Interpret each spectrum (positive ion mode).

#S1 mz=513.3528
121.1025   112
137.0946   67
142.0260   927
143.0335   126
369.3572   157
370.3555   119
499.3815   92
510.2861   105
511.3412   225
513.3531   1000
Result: Fragments with one fitting formula: 121.1025 C9H13+. Formula: undetermined. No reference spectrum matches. Eluted at 9.7 min.

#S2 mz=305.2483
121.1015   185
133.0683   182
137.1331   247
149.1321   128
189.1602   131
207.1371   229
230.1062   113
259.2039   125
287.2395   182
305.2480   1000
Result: Neutral losses: H2O to 287.2395. Fragment formulas: 207.1371 C13H19O2+, 137.1331 C10H17+. Composition C20H33O2+; not identified further. Eluted at 9.7 min.

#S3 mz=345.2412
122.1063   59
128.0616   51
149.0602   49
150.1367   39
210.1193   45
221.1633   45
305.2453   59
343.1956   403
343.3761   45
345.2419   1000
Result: Ion formula probably C22H33O3+. A better scan would help confirm this. Eluted at 9.7 min.

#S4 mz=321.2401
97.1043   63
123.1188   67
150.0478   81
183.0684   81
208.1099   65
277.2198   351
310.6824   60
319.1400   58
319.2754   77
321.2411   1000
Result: Ion formula probably C20H33O3+. A better scan would help confirm this. Eluted at 9.7 min.

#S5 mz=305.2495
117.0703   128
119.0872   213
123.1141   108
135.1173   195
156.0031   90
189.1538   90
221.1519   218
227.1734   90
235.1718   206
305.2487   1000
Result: Fragments: 235.1718 C15H23O2+, 135.1173 C10H15+, 119.0872 C9H11+, 117.0703 C9H9+. Ion formula probably C20H33O2+. Eluted at 9.7 min.

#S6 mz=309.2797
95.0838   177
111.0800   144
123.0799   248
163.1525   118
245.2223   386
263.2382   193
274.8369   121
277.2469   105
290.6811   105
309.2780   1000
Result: Neutral losses: C2H6O to 263.2382. Ion formula probably C20H37O2+. Eluted at 9.8 min.

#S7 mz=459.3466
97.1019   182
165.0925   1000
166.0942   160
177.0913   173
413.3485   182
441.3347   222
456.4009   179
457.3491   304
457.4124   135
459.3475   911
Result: Neutral losses: H2O to 441.3347. Ion formula probably C29H47O4+. Class: Prenol lipids. Eluted at 9.8 min.

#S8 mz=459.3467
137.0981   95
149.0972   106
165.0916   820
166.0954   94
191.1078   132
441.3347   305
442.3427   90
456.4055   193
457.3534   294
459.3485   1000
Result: Neutral losses: H2O to 441.3347. Peaks explained: 441.3347 C29H45O3+, 191.1078 C12H15O2+, 165.0916 C10H13O2+, 149.0972 C10H13O+. Ion formula probably C29H47O4+. Class: Prenol lipids. Eluted at 9.8 min.

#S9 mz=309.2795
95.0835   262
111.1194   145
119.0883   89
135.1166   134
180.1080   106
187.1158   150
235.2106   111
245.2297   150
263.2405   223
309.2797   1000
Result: Neutral losses: C2H6O to 263.2405. Fragments: 263.2405 C18H31O+, 245.2297 C18H29+, 135.1166 C10H15+. Composition C20H37O2+; not identified further. Eluted at 9.8 min.

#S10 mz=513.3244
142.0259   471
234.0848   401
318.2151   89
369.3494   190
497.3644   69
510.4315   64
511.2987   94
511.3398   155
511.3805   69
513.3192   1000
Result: Ion formula probably C29H46NaO6+. A better scan would help confirm this. Eluted at 9.8 min.

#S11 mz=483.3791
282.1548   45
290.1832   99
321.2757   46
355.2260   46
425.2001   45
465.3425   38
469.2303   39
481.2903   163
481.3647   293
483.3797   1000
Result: Ion formula probably C30H52NaO3+. A better scan would help confirm this. Eluted at 9.8 min.

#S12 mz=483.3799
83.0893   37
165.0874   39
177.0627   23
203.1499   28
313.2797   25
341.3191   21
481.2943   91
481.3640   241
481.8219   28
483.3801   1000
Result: Ion formula probably C30H52NaO3+. A better scan would help confirm this. Eluted at 9.9 min.

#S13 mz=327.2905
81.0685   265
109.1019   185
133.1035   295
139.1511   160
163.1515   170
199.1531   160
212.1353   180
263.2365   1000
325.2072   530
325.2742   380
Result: Ion formula probably C20H39O3+. Eluted at 9.9 min.

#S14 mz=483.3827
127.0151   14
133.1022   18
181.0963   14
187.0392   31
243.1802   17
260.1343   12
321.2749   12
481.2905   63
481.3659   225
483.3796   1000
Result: Ion formula probably C30H52NaO3+. A better scan would help confirm this. Eluted at 9.9 min.

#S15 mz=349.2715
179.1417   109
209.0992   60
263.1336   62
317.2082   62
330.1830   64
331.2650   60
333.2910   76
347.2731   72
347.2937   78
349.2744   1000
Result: Ion formula probably C22H37O3+. A better scan would help confirm this. Eluted at 9.9 min.

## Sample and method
Organism or sample type: Mus musculus
Mass spectrometer: maXis
Sample: treatment: high-fat diet; material: feces; time: 6 months; method: reverse phase C18, ESI positive, maXis Impact HD; health: FVB NASH driven HCC, CD8ko; extract: ethanol-water (9:1); antibiotics: none; genotype: Cd8a knockout; strain: B6
Project: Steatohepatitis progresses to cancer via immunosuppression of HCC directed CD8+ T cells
